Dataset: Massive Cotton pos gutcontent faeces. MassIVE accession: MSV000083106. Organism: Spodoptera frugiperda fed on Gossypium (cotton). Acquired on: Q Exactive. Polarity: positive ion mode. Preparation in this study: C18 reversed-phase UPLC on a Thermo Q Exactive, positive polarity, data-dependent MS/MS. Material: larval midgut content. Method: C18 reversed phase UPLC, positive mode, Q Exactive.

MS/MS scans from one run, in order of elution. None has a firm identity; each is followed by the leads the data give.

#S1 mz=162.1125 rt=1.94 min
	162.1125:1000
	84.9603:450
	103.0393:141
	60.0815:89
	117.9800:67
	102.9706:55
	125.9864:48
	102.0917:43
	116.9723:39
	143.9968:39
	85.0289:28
Composition C7H16NO3+; not identified further.

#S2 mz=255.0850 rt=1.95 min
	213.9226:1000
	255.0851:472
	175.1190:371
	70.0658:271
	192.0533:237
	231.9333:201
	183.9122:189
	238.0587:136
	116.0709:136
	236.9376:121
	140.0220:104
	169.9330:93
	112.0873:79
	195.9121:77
Composition C6H16N4O5P+; not identified further.

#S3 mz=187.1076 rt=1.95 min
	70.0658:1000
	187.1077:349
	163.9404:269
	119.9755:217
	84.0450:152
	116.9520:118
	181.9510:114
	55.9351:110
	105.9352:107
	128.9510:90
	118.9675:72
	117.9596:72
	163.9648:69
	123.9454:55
Tentative composition C8H15N2O3+.
Peak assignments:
  187.1077: C8H15N2O3+ precursor
  84.0450: C4H6NO+
  70.0658: C4H8N+

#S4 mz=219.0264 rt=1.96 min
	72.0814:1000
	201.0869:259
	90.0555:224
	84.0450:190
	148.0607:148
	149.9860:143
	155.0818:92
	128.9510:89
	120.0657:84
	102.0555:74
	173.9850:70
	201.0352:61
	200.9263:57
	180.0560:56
Low-mass fragments fit 102.0555 C4H8NO2+, 90.0555 C3H8NO2+, 84.0450 C4H6NO+.

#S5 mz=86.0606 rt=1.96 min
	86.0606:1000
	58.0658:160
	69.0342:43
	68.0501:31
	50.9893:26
Likely formula C4H7NO ([M+H]+, ion C4H8NO+).
Peak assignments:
  86.0606: C4H8NO+ precursor
  69.0342: C4H5O+ loss of NH3
  68.0501: C4H6N+ loss of H2O
  58.0658: C3H8N+ loss of CO
Structure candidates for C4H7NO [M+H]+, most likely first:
  Methacrylamide, C=C(C)C(N)=O 0.23
  3-aminobut-3-en-2-one, C=C(N)C(C)=O 0.03
  not listed 0.74

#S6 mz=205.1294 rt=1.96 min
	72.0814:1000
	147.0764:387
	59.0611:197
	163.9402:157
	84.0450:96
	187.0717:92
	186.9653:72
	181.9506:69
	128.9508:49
Tentative composition C7H17N4O3+.
Peak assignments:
  147.0764: C5H11N2O3+ loss of C2H6N2
  84.0450: C4H6NO+
  72.0814: C4H10N+
  59.0611: C2H7N2+

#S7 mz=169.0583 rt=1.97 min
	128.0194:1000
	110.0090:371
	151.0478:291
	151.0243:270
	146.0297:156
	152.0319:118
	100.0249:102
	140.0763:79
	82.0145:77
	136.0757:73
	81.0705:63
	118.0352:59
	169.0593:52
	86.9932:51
Tentatively Glutamine, NC(=O)CCC(N)C(=O)O or a related isomer (C5H10N2O3, [M+Na]+).
Peak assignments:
  169.0593: C5H10N2NaO3+ precursor
  152.0319: C5H7NNaO3+ loss of NH3
  151.0478: C5H8N2NaO2+ loss of H2O
Structure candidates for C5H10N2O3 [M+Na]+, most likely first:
  Glutamine, NC(=O)CCC(N)C(=O)O 0.22
  Isoglutamine, NC(=O)C(N)CCC(=O)O 0.04
  not listed 0.74

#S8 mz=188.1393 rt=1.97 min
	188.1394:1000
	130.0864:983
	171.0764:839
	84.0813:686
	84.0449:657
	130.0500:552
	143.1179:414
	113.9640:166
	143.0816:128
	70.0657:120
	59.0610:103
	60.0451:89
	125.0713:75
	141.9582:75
Likely formula C8H17N3O2 ([M+H]+, ion C8H18N3O2+).
Peak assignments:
  188.1394: C8H18N3O2+ precursor
  143.1179: C7H15N2O+ loss of CH3NO
  143.0816: C6H11N2O2+ loss of C2H7N
  130.0864: C6H12NO2+ loss of C2H6N2
  125.0713: C6H9N2O+ loss of C2H9NO
  84.0813: C5H10N+
  84.0449: C4H6NO+
  70.0657: C4H8N+
  60.0451: C2H6NO+
  59.0610: C2H7N2+

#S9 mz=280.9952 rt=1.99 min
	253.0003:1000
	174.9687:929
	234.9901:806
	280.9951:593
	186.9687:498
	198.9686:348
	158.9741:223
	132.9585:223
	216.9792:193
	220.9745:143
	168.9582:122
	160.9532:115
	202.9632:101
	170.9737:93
Reads as inorganic or metal-containing ion.

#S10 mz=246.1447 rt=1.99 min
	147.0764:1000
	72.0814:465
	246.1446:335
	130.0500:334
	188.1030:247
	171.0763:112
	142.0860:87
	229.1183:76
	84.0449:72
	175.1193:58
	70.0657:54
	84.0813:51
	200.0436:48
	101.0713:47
Tentatively H-Val-Gln-OH, CC(C)C(N)C(=O)NC(CCC(N)=O)C(=O)O or a related isomer (C10H19N3O4, [M+H]+). Likely class: Carboxylic acids and derivatives.
Peak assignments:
  246.1446: C10H20N3O4+ precursor
  229.1183: C10H17N2O4+ loss of NH3
  188.1030: C7H14N3O3+ loss of C3H6O
  171.0763: C7H11N2O3+ loss of C3H9NO
  147.0764: C5H11N2O3+ loss of C5H9NO
  142.0860: C7H12NO2+
  130.0500: C5H8NO3+
  101.0713: C4H9N2O+
  84.0813: C5H10N+
  84.0449: C4H6NO+
  72.0814: C4H10N+
  70.0657: C4H8N+
Structure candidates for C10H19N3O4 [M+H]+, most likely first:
  H-Val-Gln-OH, CC(C)C(N)C(=O)NC(CCC(N)=O)C(=O)O 0.37
  not listed 0.63

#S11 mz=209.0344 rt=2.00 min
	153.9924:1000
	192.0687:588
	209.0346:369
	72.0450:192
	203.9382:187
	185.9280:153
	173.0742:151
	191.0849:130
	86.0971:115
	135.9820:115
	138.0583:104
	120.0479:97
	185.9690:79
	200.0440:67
Low-mass fragments fit 72.0450 C3H6NO+.

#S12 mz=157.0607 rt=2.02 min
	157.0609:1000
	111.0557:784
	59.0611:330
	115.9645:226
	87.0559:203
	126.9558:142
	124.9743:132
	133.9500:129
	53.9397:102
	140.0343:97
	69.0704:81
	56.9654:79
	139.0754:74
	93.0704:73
[M+H]+ of C6H8N2O3, probably 2-methyl-6-oxo-4,5-dihydro-1H-pyrimidine-4-carboxylic acid, CC1=NC(C(=O)O)CC(=O)N1.
Peak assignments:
  157.0609: C6H9N2O3+ precursor
  140.0343: C6H6NO3+ loss of NH3
  111.0557: C5H7N2O+ loss of CH2O2
  87.0559: C3H7N2O+ loss of C3H2O2
  69.0704: C5H9+ loss of CN2O3
  59.0611: C2H7N2+ loss of C4H2O3
Structure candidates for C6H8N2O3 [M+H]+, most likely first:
  2-methyl-6-oxo-4,5-dihydro-1H-pyrimidine-4-carboxylic acid, CC1=NC(C(=O)O)CC(=O)N1 0.73
  not listed 0.27

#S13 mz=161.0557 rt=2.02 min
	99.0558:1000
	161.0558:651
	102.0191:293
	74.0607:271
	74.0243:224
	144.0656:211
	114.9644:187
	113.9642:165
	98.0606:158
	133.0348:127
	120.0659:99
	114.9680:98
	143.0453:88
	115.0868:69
Tentative composition C5H9N2O4+.
Peak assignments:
  161.0558: C5H9N2O4+ precursor
  143.0453: C5H7N2O3+ loss of H2O
  102.0191: C3H4NO3+ loss of C2H5NO
  99.0558: C4H7N2O+ loss of CH2O3
  74.0607: C3H8NO+ loss of C2HNO3
  74.0243: C2H4NO2+ loss of C3H5NO2

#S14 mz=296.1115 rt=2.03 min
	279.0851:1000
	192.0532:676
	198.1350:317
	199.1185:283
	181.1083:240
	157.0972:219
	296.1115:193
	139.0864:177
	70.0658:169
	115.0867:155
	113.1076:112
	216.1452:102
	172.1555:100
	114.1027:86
Tentative composition C8H19N5O5P+.
Peak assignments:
  296.1115: C8H19N5O5P+ precursor
  216.1452: C8H18N5O2+ loss of HPO3
  198.1350: C8H16N5O+ loss of H3PO4
  172.1555: C7H18N5+
  157.0972: C7H13N2O2+
  139.0864: C7H11N2O+
  115.0867: C5H11N2O+
  114.1027: C5H12N3+
  113.1076: C6H13N2+
  70.0658: C4H8N+
Structure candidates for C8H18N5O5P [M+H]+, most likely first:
  CC(=O)NC(CCCNC(=N)NP(=O)(O)O)C(N)=O (in silico) 0.13
  not listed 0.87

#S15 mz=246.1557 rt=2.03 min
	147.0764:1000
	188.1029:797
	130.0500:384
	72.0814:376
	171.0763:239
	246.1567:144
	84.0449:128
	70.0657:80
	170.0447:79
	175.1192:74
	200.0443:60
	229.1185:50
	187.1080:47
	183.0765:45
Low-mass fragments fit 147.0764 C5H11N2O3+.

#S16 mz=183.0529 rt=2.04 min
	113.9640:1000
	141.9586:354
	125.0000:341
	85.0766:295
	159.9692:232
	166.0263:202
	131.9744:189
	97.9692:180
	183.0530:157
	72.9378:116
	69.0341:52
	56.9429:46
Composition C6H12KN2O2+; not identified further. Another ion of the same compound would help confirm this. Some main peaks are unassigned, so the spectrum may be mixed.

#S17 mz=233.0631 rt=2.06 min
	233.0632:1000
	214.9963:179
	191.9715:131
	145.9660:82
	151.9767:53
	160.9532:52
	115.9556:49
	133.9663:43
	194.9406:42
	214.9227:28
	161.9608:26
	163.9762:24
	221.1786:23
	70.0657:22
Unknown.

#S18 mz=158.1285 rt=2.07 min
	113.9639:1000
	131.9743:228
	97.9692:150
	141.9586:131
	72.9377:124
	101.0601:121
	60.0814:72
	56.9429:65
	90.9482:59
Composition C7H16N3O+; not identified further. This scan alone may not settle the call. Some main peaks are unassigned, so the spectrum may be mixed.

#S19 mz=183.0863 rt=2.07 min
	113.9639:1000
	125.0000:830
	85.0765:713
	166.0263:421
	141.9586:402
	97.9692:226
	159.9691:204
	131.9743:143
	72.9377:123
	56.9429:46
Tentative composition C6H15O6+. Some main peaks are unassigned, so the spectrum may be mixed.

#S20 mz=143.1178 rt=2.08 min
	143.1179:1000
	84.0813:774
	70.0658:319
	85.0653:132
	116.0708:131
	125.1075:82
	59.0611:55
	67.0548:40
Tentative composition C7H15N2O+. This spectrum alone may not be enough to confirm it.
Peak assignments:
  143.1179: C7H15N2O+ precursor
  125.1075: C7H13N2+ loss of H2O
  85.0653: C5H9O+ loss of C2H6N2
  84.0813: C5H10N+ loss of C2H5NO
  70.0658: C4H8N+ loss of C3H7NO
  67.0548: C5H7+ loss of C2H8N2O
  59.0611: C2H7N2+ loss of C5H8O

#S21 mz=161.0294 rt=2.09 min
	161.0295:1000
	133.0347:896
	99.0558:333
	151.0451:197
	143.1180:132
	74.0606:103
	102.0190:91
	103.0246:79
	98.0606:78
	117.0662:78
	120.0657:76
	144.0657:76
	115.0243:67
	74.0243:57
Precursor loses CO to 133.0347.

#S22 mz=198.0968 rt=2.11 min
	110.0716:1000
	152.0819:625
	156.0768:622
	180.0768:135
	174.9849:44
Low-mass fragments fit 156.0768 C6H10N3O2+, 152.0819 C7H10N3O+.

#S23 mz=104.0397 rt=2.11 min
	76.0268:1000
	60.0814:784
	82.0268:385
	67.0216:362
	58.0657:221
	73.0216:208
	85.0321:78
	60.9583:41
Low-mass fragments fit 58.0657 C3H8N+.

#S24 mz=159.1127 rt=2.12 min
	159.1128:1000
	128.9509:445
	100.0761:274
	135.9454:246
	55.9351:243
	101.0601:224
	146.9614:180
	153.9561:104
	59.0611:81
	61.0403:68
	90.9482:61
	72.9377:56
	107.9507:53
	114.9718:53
Tentative composition C7H15N2O2+. Another ion of the same compound would help confirm this.

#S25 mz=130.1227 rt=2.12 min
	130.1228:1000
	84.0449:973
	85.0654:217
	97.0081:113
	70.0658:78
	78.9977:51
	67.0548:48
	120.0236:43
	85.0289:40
Tentative composition C7H16NO+.

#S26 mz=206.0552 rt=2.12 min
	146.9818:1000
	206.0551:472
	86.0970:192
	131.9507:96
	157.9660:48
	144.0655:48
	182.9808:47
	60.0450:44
Tentatively Phosphocholine, C[N+](C)(C)CCOP(=O)([O-])O or a related isomer (C5H14NO4P, [M+Na]+).
Peak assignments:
  206.0551: C5H14NNaO4P+ precursor
  146.9818: C2H5NaO4P+ loss of C3H9N
  86.0970: C5H12N+
  60.0450: C2H6NO+
Structure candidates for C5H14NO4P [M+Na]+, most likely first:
  Phosphocholine, C[N+](C)(C)CCOP(=O)([O-])O 0.25
  not listed 0.75

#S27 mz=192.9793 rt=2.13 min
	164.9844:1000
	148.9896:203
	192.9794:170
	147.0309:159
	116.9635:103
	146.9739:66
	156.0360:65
Reads as inorganic or metal-containing ion.

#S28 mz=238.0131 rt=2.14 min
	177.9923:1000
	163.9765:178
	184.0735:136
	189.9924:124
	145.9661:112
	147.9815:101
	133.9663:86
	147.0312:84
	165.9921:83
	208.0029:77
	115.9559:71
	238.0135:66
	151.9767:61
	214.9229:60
Reads as inorganic or metal-containing ion.

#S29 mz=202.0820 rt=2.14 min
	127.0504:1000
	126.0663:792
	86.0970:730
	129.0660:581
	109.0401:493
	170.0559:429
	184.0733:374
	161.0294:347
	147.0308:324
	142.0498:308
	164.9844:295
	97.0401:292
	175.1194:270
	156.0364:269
Precursor loses H2O to 184.0733, CH4O to 170.0559, C2H5NO2 to 127.0504. Low-mass fragments fit 170.0559 C6H8N3O3+, 142.0498 C6H8NO3+, 129.0660 C5H9N2O2+, 127.0504 C5H7N2O2+, 126.0663 C5H8N3O+, 109.0401 C5H5N2O+, 97.0401 C4H5N2O+.
